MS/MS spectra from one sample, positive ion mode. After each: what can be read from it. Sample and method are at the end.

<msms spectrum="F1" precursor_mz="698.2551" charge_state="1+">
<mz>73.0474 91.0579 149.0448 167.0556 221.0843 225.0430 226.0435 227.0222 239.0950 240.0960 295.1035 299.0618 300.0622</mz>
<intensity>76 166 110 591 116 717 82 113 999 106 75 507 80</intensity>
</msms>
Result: Reads as siloxane background ion. Retention time: 8.8 min.

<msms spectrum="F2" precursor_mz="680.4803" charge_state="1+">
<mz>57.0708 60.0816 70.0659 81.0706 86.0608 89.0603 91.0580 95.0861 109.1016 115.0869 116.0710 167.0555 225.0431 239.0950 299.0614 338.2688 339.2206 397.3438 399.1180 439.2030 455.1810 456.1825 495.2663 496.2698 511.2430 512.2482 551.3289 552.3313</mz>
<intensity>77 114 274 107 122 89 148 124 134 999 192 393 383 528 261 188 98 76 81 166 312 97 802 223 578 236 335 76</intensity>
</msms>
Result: Ion formula probably C42H67NO4P+. This ion alone may not settle the call. Retention time: 8.8 min.

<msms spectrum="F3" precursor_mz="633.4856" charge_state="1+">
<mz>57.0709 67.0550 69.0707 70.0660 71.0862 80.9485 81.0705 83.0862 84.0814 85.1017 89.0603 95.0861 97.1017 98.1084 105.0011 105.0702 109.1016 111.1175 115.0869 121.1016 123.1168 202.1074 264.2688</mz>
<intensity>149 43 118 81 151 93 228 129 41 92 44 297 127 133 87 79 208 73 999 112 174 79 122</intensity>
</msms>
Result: Ion formula probably C37H70KO5+. This ion alone may not settle the call. Retention time: 8.8 min.
Assigned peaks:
- m/z 121.1016 C9H13+
- m/z 111.1175 C8H15+
- m/z 109.1016 C8H13+
- m/z 105.0702 C8H9+
- m/z 97.1017 C7H13+
- m/z 95.0861 C7H11+
- m/z 85.1017 C6H13+
- m/z 83.0862 C6H11+
- m/z 81.0705 C6H9+
- m/z 71.0862 C5H11+
- m/z 69.0707 C5H9+
- m/z 67.0550 C5H7+
- m/z 57.0709 C4H9+

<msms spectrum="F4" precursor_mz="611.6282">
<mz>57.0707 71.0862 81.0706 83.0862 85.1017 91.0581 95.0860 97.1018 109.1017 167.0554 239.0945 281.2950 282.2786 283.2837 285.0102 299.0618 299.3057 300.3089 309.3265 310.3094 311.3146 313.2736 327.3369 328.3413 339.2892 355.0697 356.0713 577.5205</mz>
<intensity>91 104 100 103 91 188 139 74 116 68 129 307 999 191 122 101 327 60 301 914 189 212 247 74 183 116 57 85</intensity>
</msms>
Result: Small ions: 109.1017 C8H13+, 97.1018 C7H13+, 95.0860 C7H11+, 85.1017 C6H13+, 83.0862 C6H11+, 81.0706 C6H9+, 71.0862 C5H11+, 57.0707 C4H9+. No confident formula. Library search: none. Retention time: 8.8 min.

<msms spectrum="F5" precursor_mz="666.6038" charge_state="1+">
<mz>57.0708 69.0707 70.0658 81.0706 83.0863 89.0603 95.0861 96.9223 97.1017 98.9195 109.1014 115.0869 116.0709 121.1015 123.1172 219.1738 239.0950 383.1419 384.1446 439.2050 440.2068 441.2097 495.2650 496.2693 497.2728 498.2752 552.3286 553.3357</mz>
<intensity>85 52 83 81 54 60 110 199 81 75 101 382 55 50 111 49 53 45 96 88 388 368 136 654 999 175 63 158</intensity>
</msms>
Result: Small ions: 121.1015 C9H13+, 116.0709 C5H10NO2+, 115.0869 C5H11N2O+, 109.1014 C8H13+, 97.1017 C7H13+, 95.0861 C7H11+, 89.0603 C4H9O2+, 83.0863 C6H11+, 81.0706 C6H9+, 70.0658 C4H8N+, 69.0707 C5H9+, 57.0708 C4H9+. No confident formula. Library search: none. Retention time: 8.8 min.

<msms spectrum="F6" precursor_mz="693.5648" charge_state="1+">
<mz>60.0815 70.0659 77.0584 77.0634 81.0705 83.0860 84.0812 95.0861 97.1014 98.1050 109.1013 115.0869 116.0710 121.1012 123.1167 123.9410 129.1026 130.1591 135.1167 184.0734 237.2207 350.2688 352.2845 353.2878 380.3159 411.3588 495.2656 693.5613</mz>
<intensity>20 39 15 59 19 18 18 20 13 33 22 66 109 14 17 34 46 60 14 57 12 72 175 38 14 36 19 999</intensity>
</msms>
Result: Small ions: 135.1167 C10H15+, 130.1591 C8H20N+, 129.1026 C6H13N2O+, 121.1012 C9H13+, 116.0710 C5H10NO2+, 115.0869 C5H11N2O+, 109.1013 C8H13+, 97.1014 C7H13+, 95.0861 C7H11+, 84.0812 C5H10N+, 83.0860 C6H11+, 81.0705 C6H9+, 70.0659 C4H8N+, 60.0815 C3H10N+. Possible markers: 70.0659 (proline immonium). No confident formula. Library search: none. Retention time: 8.8 min.

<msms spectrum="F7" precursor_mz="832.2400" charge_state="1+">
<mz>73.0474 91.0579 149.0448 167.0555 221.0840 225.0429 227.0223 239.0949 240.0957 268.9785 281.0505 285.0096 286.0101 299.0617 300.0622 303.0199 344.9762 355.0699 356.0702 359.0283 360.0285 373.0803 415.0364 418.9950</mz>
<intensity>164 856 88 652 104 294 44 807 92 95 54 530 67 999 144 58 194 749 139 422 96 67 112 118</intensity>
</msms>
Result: Reads as siloxane background ion. Retention time: 8.8 min.

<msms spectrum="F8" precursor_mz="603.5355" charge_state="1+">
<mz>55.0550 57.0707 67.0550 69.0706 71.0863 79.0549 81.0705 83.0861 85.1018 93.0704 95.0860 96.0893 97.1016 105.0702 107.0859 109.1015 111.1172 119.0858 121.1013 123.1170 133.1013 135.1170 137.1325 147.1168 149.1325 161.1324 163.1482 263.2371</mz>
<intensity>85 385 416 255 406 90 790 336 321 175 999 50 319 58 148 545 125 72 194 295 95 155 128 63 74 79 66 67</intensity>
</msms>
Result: Ion formula probably C39H71O4+. Retention time: 8.8 min.
Assigned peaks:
- m/z 263.2371 C18H31O+
- m/z 163.1482 C12H19+
- m/z 161.1324 C12H17+
- m/z 149.1325 C11H17+
- m/z 147.1168 C11H15+
- m/z 137.1325 C10H17+
- m/z 135.1170 C10H15+
- m/z 133.1013 C10H13+
- m/z 121.1013 C9H13+
- m/z 119.0858 C9H11+
- m/z 111.1172 C8H15+
- m/z 109.1015 C8H13+
- m/z 107.0859 C8H11+
- m/z 105.0702 C8H9+
- m/z 97.1016 C7H13+
- m/z 95.0860 C7H11+
- m/z 93.0704 C7H9+
- m/z 85.1018 C6H13+
- m/z 83.0861 C6H11+
- m/z 81.0705 C6H9+
- m/z 79.0549 C6H7+
- m/z 71.0863 C5H11+
- m/z 69.0706 C5H9+
- m/z 67.0550 C5H7+
- m/z 57.0707 C4H9+
- m/z 55.0550 C4H7+

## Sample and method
Organism: Mus musculus
MS platform: Q Exactive Plus
Treatment: untreated control
Dose: 0
Strain: Neuro-2a
Material: cells
Dataset: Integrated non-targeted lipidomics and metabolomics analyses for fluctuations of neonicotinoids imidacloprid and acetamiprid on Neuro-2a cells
Tags: imidacloprid, acetamiprid, Neuro-2a cells, lipidomics, metabolomics
Repository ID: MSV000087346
